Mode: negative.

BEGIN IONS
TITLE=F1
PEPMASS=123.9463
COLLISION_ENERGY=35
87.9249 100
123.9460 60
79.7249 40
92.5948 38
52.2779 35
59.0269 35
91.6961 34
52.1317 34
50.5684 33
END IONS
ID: Reads as inorganic or metal-containing ion. This scan alone may not settle the call. It comes off at 0.1 min.

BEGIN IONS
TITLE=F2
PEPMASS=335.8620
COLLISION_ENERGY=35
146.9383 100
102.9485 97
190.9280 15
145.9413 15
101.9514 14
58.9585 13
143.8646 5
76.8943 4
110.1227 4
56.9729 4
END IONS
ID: Reads as inorganic or metal-containing ion. It comes off at 0.1 min.

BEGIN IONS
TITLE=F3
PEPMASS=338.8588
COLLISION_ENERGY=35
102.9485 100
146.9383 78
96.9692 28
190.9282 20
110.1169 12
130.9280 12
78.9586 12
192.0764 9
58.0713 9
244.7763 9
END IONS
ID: Reads as inorganic or metal-containing ion. It comes off at 0.1 min.

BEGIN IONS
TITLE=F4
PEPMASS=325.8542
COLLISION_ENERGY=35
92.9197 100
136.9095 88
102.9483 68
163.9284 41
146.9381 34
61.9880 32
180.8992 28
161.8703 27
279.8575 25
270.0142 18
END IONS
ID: Reads as inorganic or metal-containing ion. It comes off at 0.1 min.

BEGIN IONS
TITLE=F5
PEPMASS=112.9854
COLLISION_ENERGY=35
68.9955 100 CF3- (CO2 lost)
84.9902 4 CF3O- (CO lost)
91.1712 3
109.3734 3
75.6376 3
105.8238 2
END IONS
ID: Likely Trifluoroacetic acid, O=C(O)C(F)(F)F (C2HF3O2, [M-H]-). It comes off at 0.1 min.
Ranked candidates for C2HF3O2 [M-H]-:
0.81 Trifluoroacetic acid, O=C(O)C(F)(F)F
0.19 something else

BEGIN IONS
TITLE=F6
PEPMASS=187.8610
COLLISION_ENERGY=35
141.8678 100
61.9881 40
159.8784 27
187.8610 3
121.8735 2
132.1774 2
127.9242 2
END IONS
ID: Reads as inorganic or metal-containing ion. This scan alone may not settle the call. It comes off at 0.1 min.

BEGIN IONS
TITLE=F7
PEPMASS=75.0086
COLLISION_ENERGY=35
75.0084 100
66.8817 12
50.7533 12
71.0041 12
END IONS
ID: Ion formula C2H3O3-; adduct and structure open. This scan alone may not settle the call. It comes off at 0.1 min.

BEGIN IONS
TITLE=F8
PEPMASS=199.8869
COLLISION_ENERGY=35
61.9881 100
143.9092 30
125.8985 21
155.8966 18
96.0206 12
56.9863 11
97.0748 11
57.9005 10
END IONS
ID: Reads as inorganic or metal-containing ion. It comes off at 0.1 min.

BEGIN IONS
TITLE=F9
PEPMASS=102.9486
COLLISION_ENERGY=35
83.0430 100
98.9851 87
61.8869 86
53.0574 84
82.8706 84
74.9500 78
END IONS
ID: Reads as inorganic or metal-containing ion. It comes off at 0.2 min.

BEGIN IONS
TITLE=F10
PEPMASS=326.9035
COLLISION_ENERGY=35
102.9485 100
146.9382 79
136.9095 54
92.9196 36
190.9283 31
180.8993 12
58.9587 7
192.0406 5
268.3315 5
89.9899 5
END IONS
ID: Reads as inorganic or metal-containing ion. It comes off at 0.2 min.

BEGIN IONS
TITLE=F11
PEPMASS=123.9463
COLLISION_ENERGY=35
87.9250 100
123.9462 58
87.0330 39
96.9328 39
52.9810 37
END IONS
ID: Reads as inorganic or metal-containing ion. It comes off at 0.2 min.

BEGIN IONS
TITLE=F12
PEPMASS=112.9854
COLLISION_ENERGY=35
68.9955 100 CF3- (CO2 lost)
92.6363 3
77.4032 3
103.9691 3
73.4386 3
82.7981 3
END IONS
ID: Likely Trifluoroacetic acid, O=C(O)C(F)(F)F (C2HF3O2, [M-H]-). Likely class: Carboxylic acids and derivatives. This scan alone may not settle the call. It comes off at 0.2 min.
Ranked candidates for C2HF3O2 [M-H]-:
0.77 Trifluoroacetic acid, O=C(O)C(F)(F)F
0.23 something else

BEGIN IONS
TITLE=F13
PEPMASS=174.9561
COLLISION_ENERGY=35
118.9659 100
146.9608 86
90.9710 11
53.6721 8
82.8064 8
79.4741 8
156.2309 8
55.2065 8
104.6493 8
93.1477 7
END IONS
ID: Probably not a sample metabolite as such: calcium adduct ion, CaC3H3O6-. It comes off at 0.2 min.

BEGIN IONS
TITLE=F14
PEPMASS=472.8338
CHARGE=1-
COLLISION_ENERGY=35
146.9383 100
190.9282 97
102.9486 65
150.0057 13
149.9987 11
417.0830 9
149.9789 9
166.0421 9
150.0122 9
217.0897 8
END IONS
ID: Reads as inorganic or metal-containing ion. This scan alone may not settle the call. It comes off at 0.2 min.

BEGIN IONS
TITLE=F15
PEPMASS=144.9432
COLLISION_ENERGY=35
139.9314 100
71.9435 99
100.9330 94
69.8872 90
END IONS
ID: Reads as inorganic or metal-containing ion. It comes off at 0.3 min.

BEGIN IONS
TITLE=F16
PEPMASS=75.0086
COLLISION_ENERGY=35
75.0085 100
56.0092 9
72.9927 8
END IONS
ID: Ion formula C2H3O3-; adduct and structure open. This scan alone may not settle the call. It comes off at 0.3 min.

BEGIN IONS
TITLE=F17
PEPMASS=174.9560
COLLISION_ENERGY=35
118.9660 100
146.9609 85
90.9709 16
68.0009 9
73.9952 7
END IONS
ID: Probably not a sample metabolite as such: calcium adduct ion, CaC3H3O6-. It comes off at 0.3 min.

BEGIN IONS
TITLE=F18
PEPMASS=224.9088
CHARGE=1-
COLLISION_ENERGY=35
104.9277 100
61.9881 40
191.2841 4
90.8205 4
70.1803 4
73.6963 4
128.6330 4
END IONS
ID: Reads as inorganic or metal-containing ion. This scan alone may not settle the call. It comes off at 0.3 min.

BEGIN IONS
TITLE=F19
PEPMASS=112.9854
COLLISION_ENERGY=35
68.9955 100 CF3- (CO2 lost)
84.9904 3
58.1627 3
65.4483 3
72.1363 3
79.7782 3
70.5558 2
51.3748 2
50.3742 2
END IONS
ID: Likely Trifluoroacetic acid, O=C(O)C(F)(F)F (C2HF3O2, [M-H]-). Likely class: Carboxylic acids and derivatives. It comes off at 0.4 min.
Ranked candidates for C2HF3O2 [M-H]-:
0.81 Trifluoroacetic acid, O=C(O)C(F)(F)F
0.19 something else

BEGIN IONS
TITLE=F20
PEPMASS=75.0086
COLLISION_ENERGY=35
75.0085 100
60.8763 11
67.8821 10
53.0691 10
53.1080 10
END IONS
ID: Ion formula C2H3O3-; adduct and structure open. This scan alone may not settle the call. It comes off at 0.4 min.

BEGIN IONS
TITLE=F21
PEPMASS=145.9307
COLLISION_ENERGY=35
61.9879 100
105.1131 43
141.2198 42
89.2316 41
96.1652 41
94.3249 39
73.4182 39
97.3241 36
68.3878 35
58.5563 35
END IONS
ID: Reads as inorganic or metal-containing ion. This scan alone may not settle the call. It comes off at 0.4 min.

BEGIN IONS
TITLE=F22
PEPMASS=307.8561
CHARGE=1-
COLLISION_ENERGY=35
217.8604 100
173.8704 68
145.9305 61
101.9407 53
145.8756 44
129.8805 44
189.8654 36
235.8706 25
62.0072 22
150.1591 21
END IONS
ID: Reads as inorganic or metal-containing ion. It comes off at 0.4 min.

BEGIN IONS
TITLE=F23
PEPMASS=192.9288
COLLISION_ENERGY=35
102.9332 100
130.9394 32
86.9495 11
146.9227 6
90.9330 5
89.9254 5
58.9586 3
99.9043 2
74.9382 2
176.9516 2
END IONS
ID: Reads as inorganic or metal-containing ion. It comes off at 0.4 min.

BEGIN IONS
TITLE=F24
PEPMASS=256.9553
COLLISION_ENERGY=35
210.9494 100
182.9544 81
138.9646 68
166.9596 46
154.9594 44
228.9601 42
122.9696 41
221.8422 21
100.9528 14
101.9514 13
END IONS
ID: Reads as inorganic or metal-containing ion. It comes off at 0.5 min.

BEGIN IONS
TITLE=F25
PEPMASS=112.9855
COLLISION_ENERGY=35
68.9955 100 CF3- (CO2 lost)
84.9902 6 CF3O- (CO lost)
109.5883 3
51.0847 3
94.8500 3
66.5585 3
79.8009 2
65.5316 2
68.1673 2
61.2459 2
END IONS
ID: Likely Trifluoroacetic acid, O=C(O)C(F)(F)F (C2HF3O2, [M-H]-). It comes off at 0.5 min.
Ranked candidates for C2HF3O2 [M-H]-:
0.81 Trifluoroacetic acid, O=C(O)C(F)(F)F
0.19 something else

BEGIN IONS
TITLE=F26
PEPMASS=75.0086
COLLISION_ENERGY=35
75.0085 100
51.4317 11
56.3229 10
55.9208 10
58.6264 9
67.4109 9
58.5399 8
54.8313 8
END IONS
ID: Ion formula C2H3O3-; adduct and structure open. This scan alone may not settle the call. It comes off at 0.5 min.

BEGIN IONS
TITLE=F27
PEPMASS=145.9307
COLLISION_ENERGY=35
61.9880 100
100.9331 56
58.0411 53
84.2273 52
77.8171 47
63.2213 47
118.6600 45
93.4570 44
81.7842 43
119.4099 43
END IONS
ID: Reads as inorganic or metal-containing ion. This scan alone may not settle the call. It comes off at 0.5 min.

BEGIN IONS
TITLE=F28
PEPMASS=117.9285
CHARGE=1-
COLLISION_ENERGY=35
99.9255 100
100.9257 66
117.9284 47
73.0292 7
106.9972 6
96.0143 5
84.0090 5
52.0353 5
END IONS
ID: Reads as inorganic or metal-containing ion. It comes off at 0.5 min.

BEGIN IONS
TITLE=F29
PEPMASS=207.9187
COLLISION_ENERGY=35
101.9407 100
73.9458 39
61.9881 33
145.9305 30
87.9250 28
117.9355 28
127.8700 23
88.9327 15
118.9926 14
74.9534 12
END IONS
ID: Reads as inorganic or metal-containing ion. The spectrum may be mixed. It comes off at 0.5 min.

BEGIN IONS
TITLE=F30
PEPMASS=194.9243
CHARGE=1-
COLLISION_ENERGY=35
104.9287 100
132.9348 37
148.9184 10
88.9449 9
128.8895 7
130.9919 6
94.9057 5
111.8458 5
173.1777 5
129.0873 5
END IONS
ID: Reads as inorganic or metal-containing ion. It comes off at 0.5 min.

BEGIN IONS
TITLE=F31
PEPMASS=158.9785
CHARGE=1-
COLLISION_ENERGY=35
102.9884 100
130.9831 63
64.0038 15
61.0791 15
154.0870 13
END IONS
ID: Mass differences fit CO to 130.9831. No formula scored well. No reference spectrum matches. It comes off at 0.5 min.

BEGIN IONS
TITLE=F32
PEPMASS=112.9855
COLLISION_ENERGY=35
68.9955 100 CF3- (CO2 lost)
84.9902 3
112.9849 3 C2F3O2- (precursor)
63.0092 3
108.1369 3
57.9396 2
59.8878 2
END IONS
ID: [M-H]- of C2HF3O2; best candidate, uncertain: Trifluoroacetic acid, O=C(O)C(F)(F)F. It comes off at 0.5 min.
Ranked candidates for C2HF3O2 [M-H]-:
0.51 Trifluoroacetic acid, O=C(O)C(F)(F)F
0.06 2,2-difluoro-2-hydroxyacetyl fluoride, O=C(F)C(O)(F)F
0.43 something else

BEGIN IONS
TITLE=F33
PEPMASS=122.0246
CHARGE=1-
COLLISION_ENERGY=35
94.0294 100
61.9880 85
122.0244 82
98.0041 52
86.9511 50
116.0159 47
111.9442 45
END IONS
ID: Tentative composition C6H4NO2-. This scan alone may not settle the call. Some main peaks are unassigned, so the spectrum may be mixed. It comes off at 0.5 min.

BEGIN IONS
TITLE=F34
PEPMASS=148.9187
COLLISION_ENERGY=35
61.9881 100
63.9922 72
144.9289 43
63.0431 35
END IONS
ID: Reads as inorganic or metal-containing ion. This scan alone may not settle the call. It comes off at 0.6 min.

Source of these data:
Species: Vibrio cholerae
Acquired on: Thermo Fusion Orbitrap
Material: bacterial cells
Method: rp neg
Strain: N16961 background
This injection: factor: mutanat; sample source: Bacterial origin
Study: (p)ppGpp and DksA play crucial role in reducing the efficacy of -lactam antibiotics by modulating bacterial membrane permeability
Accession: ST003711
